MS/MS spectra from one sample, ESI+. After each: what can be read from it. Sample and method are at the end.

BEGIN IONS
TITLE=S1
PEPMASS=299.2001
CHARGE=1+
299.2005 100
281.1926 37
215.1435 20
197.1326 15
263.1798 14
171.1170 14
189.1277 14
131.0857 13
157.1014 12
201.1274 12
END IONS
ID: The ion is C20H27O2+. Elutes at 543 s.
Peak formulas, by exact mass: 299.2005 C20H27O2+ (precursor) | 263.1798 C20H23+ (2 H2O lost) | 215.1435 C15H19O+ (C5H8O lost) | 201.1274 C14H17O+ (C6H10O lost) | 197.1326 C15H17+ (C5H10O2 lost) | 189.1277 C13H17O+ (C7H10O lost) | 171.1170 C13H15+ (C7H12O2 lost) | 157.1014 C12H13+ (C8H14O2 lost) | 131.0857 C10H11+ (C10H16O2 lost)

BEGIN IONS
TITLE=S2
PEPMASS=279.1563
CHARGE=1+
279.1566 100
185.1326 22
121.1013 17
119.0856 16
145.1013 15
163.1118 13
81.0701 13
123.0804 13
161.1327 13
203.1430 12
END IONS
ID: Ion C14H24NaO4+, likely [M+Na]+ of C14H24O4; structure open. This ion alone may not settle the call. Elutes at 558 s.
Peak formulas, by exact mass: 279.1566 C14H24NaO4+ (precursor) | 203.1430 C14H19O+ (H5NaO3 lost) | 185.1326 C14H17+ (H7NaO4 lost) | 163.1118 C11H15O+ (C3H9NaO3 lost) | 161.1327 C12H17+ (C2H7NaO4 lost) | 145.1013 C11H13+ (C3H11NaO4 lost) | 123.0804 C8H11O+ (C6H13NaO3 lost) | 121.1013 C9H13+ (C5H11NaO4 lost) | 119.0856 C9H11+ (C5H13NaO4 lost) | 81.0701 C6H9+ (C8H15NaO4 lost)

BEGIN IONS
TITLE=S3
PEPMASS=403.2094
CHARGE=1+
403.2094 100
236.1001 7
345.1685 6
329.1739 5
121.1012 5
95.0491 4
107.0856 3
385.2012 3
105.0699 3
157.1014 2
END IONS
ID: Ion formula probably C21H32NaO6+. Elutes at 560 s.
Peak formulas, by exact mass: 403.2094 C21H32NaO6+ (precursor) | 157.1014 C12H13+ | 121.1012 C9H13+ | 107.0856 C8H11+ | 105.0699 C8H9+ | 95.0491 C6H7O+

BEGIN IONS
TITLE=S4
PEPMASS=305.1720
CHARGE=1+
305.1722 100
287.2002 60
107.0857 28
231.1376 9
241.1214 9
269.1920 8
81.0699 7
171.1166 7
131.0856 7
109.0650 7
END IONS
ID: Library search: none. Formula: undetermined. Low-mass fragments fit 109.0650 C7H9O+, 107.0857 C8H11+, 81.0699 C6H9+. Elutes at 563 s.

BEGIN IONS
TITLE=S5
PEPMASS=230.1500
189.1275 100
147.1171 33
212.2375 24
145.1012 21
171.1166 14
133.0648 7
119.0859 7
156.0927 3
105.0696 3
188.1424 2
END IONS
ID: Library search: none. Formula: undetermined. Low-mass fragments fit 147.1171 C11H15+, 119.0859 C9H11+. Elutes at 568 s.

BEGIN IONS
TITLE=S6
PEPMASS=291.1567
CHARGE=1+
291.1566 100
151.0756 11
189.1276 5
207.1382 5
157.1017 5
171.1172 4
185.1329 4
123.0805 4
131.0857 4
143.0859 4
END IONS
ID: Ion formula probably C15H24NaO4+. Elutes at 571 s.
Peak formulas, by exact mass: 291.1566 C15H24NaO4+ (precursor) | 207.1382 C13H19O2+ (C2H5NaO2 lost) | 189.1276 C13H17O+ (C2H7NaO3 lost) | 185.1329 C14H17+ (CH7NaO4 lost) | 171.1172 C13H15+ (C2H9NaO4 lost) | 157.1017 C12H13+ (C3H11NaO4 lost) | 151.0756 C9H11O2+ (C6H13NaO2 lost) | 143.0859 C11H11+ (C4H13NaO4 lost) | 131.0857 C10H11+ (C5H13NaO4 lost) | 123.0805 C8H11O+ (C7H13NaO3 lost)

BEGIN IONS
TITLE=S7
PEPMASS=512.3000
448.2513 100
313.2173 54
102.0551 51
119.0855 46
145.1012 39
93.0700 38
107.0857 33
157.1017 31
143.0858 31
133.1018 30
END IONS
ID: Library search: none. Formula: undetermined. Low-mass fragments fit 157.1017 C12H13+, 145.1012 C11H13+, 143.0858 C11H11+, 133.1018 C10H13+, 119.0855 C9H11+, 107.0857 C8H11+, 102.0551 C4H8NO2+, 93.0700 C7H9+. Elutes at 573 s.

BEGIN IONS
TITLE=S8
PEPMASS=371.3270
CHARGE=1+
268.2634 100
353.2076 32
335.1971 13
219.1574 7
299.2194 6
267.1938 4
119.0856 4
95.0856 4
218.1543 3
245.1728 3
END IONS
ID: The ion is C21H43N2O3+. A better scan would help confirm this. Elutes at 577 s.
Peak formulas, by exact mass: 268.2634 C17H34NO+ (C4H9NO2 lost)

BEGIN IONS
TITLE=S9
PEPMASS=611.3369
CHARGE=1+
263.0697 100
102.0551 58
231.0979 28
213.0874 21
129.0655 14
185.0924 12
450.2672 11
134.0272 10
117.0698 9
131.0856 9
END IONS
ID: Ion formula probably C31H51N2O8S+. Elutes at 579 s.
Peak formulas, by exact mass: 450.2672 C25H40NO4S+ (C6H11NO4 lost) | 231.0979 C9H15N2O5+ | 213.0874 C9H13N2O4+ | 185.0924 C8H13N2O3+ | 134.0272 C4H8NO2S+ | 131.0856 C10H11+ | 129.0655 C5H9N2O2+ | 117.0698 C9H9+ | 102.0551 C4H8NO2+

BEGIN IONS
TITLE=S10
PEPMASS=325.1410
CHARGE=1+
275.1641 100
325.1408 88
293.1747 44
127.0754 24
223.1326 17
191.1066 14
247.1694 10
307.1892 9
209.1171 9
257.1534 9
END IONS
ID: The ion is C18H22NaO4+. This ion alone may not settle the call. Elutes at 580 s.

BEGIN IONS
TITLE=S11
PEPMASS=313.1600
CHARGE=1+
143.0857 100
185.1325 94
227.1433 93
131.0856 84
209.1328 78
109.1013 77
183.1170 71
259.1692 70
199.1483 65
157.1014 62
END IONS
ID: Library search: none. Formula candidates: C23H21O+ (86% of fragment height). Low-mass fragments fit 143.0857 C11H11+, 131.0856 C10H11+, 109.1013 C8H13+. Elutes at 582 s.

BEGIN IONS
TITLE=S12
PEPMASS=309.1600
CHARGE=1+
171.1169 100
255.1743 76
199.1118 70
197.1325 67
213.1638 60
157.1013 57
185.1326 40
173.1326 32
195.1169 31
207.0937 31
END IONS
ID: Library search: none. Formula: undetermined. Low-mass fragments fit 173.1326 C13H17+, 171.1169 C13H15+, 157.1013 C12H13+. Elutes at 588 s.

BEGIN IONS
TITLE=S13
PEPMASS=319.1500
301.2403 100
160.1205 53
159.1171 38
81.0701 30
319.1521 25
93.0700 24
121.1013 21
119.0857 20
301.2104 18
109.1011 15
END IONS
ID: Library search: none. Formula: undetermined. Low-mass fragments fit 159.1171 C12H15+, 121.1013 C9H13+, 119.0857 C9H11+, 109.1011 C8H13+, 93.0700 C7H9+, 81.0701 C6H9+. Elutes at 588 s.

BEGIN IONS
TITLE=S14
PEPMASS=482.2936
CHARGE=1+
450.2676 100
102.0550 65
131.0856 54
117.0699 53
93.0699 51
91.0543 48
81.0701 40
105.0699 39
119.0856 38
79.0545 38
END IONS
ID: Ion C26H44NO5S+, likely [M+H]+ of C26H43NO5S; structure open. Elutes at 589 s.
Peak formulas, by exact mass: 450.2676 C25H40NO4S+ (CH4O lost) | 131.0856 C10H11+ | 119.0856 C9H11+ | 117.0699 C9H9+ | 105.0699 C8H9+ | 102.0550 C4H8NO2+ | 93.0699 C7H9+ | 91.0543 C7H7+ | 81.0701 C6H9+ | 79.0545 C6H7+

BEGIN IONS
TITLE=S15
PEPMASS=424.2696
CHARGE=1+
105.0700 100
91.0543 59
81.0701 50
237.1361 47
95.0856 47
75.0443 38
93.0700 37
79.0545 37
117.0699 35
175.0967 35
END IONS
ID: Ion C23H38NO6+, likely [M+H]+ of C23H37NO6; structure open. Elutes at 590 s.
Peak formulas, by exact mass: 237.1361 C13H19NO3+• | 175.0967 C8H15O4+ | 117.0699 C9H9+ | 105.0700 C8H9+ | 95.0856 C7H11+ | 93.0700 C7H9+ | 91.0543 C7H7+ | 81.0701 C6H9+ | 79.0545 C6H7+ | 75.0443 C3H7O2+

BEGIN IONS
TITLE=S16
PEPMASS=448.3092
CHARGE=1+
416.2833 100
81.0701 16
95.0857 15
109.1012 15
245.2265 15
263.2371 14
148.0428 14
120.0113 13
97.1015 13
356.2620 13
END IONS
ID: Ion formula probably C23H46NO5S+. Elutes at 592 s.
Peak formulas, by exact mass: 416.2833 C22H42NO4S+ (CH4O lost) | 356.2620 C20H38NO2S+ (C3H8O3 lost) | 263.2371 C18H31O+ (C5H15NO4S lost) | 245.2265 C18H29+ | 148.0428 C5H10NO2S+ | 120.0113 C3H6NO2S+ | 109.1012 C8H13+ | 97.1015 C7H13+ | 95.0857 C7H11+ | 81.0701 C6H9+

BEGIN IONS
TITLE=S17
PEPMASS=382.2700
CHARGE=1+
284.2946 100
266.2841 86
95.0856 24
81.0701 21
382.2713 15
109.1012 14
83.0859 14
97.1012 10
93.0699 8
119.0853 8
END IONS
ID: Probably SPBP 18:0;O2, C18H40NO5P, as [M+H]+. Elutes at 594 s.
Peak formulas, by exact mass: 382.2713 C18H41NO5P+ (precursor) | 284.2946 C18H38NO+ (H3PO4 lost) | 119.0853 C9H11+ | 109.1012 C8H13+ | 97.1012 C7H13+ | 95.0856 C7H11+ | 93.0699 C7H9+ | 83.0859 C6H11+ | 81.0701 C6H9+

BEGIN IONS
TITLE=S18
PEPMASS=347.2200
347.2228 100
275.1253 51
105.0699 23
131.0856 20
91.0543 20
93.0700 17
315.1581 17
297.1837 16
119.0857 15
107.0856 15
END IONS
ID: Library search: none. Formula candidates: C19H32NaO4+ (90% of fragment height). Low-mass fragments fit 131.0856 C10H11+, 119.0857 C9H11+, 107.0856 C8H11+, 105.0699 C8H9+, 93.0700 C7H9+, 91.0543 C7H7+. Elutes at 594 s.

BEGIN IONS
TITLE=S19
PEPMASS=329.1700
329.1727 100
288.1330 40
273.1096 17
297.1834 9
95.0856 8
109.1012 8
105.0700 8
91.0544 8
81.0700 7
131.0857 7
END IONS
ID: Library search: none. Formula: undetermined. Low-mass fragments fit 131.0857 C10H11+, 109.1012 C8H13+, 105.0700 C8H9+, 95.0856 C7H11+, 91.0544 C7H7+, 81.0700 C6H9+. Elutes at 595 s.

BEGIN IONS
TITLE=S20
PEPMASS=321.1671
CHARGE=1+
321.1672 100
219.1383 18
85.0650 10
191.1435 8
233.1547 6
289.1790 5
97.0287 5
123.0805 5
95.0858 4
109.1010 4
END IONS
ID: Ion formula probably C16H26NaO5+. This ion alone may not settle the call. Elutes at 595 s.
Peak formulas, by exact mass: 321.1672 C16H26NaO5+ (precursor) | 233.1547 C15H21O2+ (CH5NaO3 lost) | 219.1383 C14H19O2+ (C2H7NaO3 lost) | 191.1435 C13H19O+ (C3H7NaO4 lost) | 123.0805 C8H11O+ (C8H15NaO4 lost) | 109.1010 C8H13+ | 97.0287 C5H5O2+ | 95.0858 C7H11+ | 85.0650 C5H9O+

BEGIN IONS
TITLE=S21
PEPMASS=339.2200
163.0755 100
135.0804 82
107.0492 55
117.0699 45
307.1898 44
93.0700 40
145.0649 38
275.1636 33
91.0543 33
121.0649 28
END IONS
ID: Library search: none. Formula: undetermined. Low-mass fragments fit 135.0804 C9H11O+, 121.0649 C8H9O+, 117.0699 C9H9+, 107.0492 C7H7O+, 93.0700 C7H9+, 91.0543 C7H7+. Elutes at 596 s.

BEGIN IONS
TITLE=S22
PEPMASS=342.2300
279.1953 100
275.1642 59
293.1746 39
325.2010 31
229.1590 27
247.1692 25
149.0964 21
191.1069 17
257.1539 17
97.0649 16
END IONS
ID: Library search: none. Formula: undetermined. Low-mass fragments fit 149.0964 C10H13O+, 97.0649 C6H9O+. Elutes at 601 s.

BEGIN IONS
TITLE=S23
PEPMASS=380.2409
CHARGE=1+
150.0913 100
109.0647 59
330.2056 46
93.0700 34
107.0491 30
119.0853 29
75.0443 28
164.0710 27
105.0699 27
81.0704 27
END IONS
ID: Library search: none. Formula: undetermined. Low-mass fragments fit 150.0913 C9H12NO+, 119.0853 C9H11+, 109.0647 C7H9O+, 107.0491 C7H7O+, 105.0699 C8H9+, 93.0700 C7H9+, 81.0704 C6H9+, 75.0443 C3H7O2+. Elutes at 603 s.

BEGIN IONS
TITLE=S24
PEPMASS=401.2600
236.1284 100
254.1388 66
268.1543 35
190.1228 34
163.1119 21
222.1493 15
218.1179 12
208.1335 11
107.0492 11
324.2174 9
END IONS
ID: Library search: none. Formula: undetermined. Low-mass fragments fit 163.1119 C11H15O+, 107.0492 C7H7O+. Elutes at 605 s.

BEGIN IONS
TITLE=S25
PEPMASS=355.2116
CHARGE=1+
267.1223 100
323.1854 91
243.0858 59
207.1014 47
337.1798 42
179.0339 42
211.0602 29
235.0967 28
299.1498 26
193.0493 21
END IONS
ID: Ion formula probably C19H31O6+. Elutes at 608 s.
Peak formulas, by exact mass: 323.1854 C18H27O5+ (CH4O lost) | 299.1498 C15H23O6+ (C4H8 lost) | 267.1223 C14H19O5+ (C5H12O lost) | 243.0858 C11H15O6+ (C8H16 lost) | 211.0602 C10H11O5+ (C9H20O lost) | 207.1014 C12H15O3+ (C7H16O3 lost) | 193.0493 C10H9O4+ (C9H22O2 lost) | 179.0339 C9H7O4+ (C10H24O2 lost)

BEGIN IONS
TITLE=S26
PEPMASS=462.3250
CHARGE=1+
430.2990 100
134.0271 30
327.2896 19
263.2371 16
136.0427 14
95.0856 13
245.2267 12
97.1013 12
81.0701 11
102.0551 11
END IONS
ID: Ion C24H48NO5S+, likely [M+H]+ of C24H47NO5S; structure open. Elutes at 610 s.
Peak formulas, by exact mass: 430.2990 C23H44NO4S+ (CH4O lost) | 327.2896 C20H39O3+ (C4H9NO2S lost) | 263.2371 C18H31O+ (C6H17NO4S lost) | 245.2267 C18H29+ | 136.0427 C4H10NO2S+ | 134.0271 C4H8NO2S+ | 102.0551 C4H8NO2+ | 97.1013 C7H13+ | 95.0856 C7H11+ | 81.0701 C6H9+

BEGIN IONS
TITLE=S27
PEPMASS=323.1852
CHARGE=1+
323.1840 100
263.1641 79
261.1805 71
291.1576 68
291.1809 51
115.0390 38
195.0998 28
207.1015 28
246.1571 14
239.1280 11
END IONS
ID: Ion formula probably C18H27O5+. Elutes at 610 s.

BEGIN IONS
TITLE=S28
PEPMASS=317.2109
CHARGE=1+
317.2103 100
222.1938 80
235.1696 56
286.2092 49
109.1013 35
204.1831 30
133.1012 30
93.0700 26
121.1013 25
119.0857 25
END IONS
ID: The ion is C20H29O3+. Elutes at 614 s.
Possible structures for C20H28O3 [M+H]+ (probability): 0.16 5,6-epoxyretinoate, CC(C=CC12OC1(C)CCCC2(C)C)=CC=CC(C)=CC(=O)O | 0.84 something else
Peak formulas, by exact mass: 317.2103 C20H29O3+ (precursor) | 235.1696 C15H23O2+ (C5H6O lost) | 133.1012 C10H13+ (C10H16O3 lost) | 121.1013 C9H13+ (C11H16O3 lost) | 119.0857 C9H11+ (C11H18O3 lost) | 109.1013 C8H13+ | 93.0700 C7H9+

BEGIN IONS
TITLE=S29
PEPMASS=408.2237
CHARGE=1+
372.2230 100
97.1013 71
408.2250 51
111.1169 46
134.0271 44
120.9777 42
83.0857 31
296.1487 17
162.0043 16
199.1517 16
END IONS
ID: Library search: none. Formula: undetermined. Low-mass fragments fit 111.1169 C8H15+, 97.1013 C7H13+, 83.0857 C6H11+. Elutes at 616 s.

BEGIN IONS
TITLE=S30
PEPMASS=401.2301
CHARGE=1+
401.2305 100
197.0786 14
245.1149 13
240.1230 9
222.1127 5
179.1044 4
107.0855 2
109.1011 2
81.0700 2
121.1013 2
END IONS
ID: Ion formula probably C22H34NaO5+. Elutes at 618 s.
Peak formulas, by exact mass: 401.2305 C22H34NaO5+ (precursor) | 245.1149 C13H18NaO3+ (C9H16O2 lost) | 197.0786 C8H14NaO4+ | 179.1044 C9H16NaO2+ | 121.1013 C9H13+ | 109.1011 C8H13+ | 107.0855 C8H11+ | 81.0700 C6H9+

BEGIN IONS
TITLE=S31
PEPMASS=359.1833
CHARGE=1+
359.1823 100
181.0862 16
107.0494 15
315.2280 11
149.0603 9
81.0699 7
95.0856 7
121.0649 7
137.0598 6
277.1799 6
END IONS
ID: Ion formula probably C19H28NaO5+. Elutes at 619 s.
Peak formulas, by exact mass: 359.1823 C19H28NaO5+ (precursor) | 277.1799 C17H25O3+ (C2H3NaO2 lost) | 181.0862 C10H13O3+ (C9H15NaO2 lost) | 149.0603 C9H9O2+ | 137.0598 C8H9O2+ | 121.0649 C8H9O+ | 107.0494 C7H7O+ | 95.0856 C7H11+ | 81.0699 C6H9+

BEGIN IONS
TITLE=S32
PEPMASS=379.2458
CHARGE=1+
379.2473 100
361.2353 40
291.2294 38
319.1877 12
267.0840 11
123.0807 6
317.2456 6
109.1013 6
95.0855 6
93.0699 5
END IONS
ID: Ion formula probably C20H36NaO5+. Elutes at 624 s.
Peak formulas, by exact mass: 379.2473 C20H36NaO5+ (precursor) | 361.2353 C20H34NaO4+ (H2O lost) | 319.1877 C17H28NaO4+ (C3H8O lost) | 317.2456 C19H34NaO2+ (CH2O3 lost) | 291.2294 C17H32NaO2+ (C3H4O3 lost) | 123.0807 C8H11O+ | 109.1013 C8H13+ | 95.0855 C7H11+ | 93.0699 C7H9+

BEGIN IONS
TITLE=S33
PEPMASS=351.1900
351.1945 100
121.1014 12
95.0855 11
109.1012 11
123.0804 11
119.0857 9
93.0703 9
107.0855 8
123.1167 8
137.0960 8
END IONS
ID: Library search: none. Formula candidates: C18H27N2O5+ (96% of fragment height). Low-mass fragments fit 123.1167 C9H15+, 123.0804 C8H11O+, 121.1014 C9H13+, 119.0857 C9H11+, 109.1012 C8H13+, 107.0855 C8H11+, 95.0855 C7H11+, 93.0703 C7H9+. Elutes at 629 s.

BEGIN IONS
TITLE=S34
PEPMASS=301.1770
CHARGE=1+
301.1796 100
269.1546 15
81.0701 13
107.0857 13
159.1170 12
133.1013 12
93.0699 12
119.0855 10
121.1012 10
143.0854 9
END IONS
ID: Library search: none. Formula: undetermined. Low-mass fragments fit 159.1170 C12H15+, 133.1013 C10H13+, 121.1012 C9H13+, 119.0855 C9H11+, 107.0857 C8H11+, 93.0699 C7H9+, 81.0701 C6H9+. Elutes at 631 s.

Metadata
Species: Pseudo-nitzschia delicatissima
Acquired on: Q-Exactive
Material: culture dissolved organic matter
Extract: unfiltered
Project: Pseudonitzschia Metabolomes
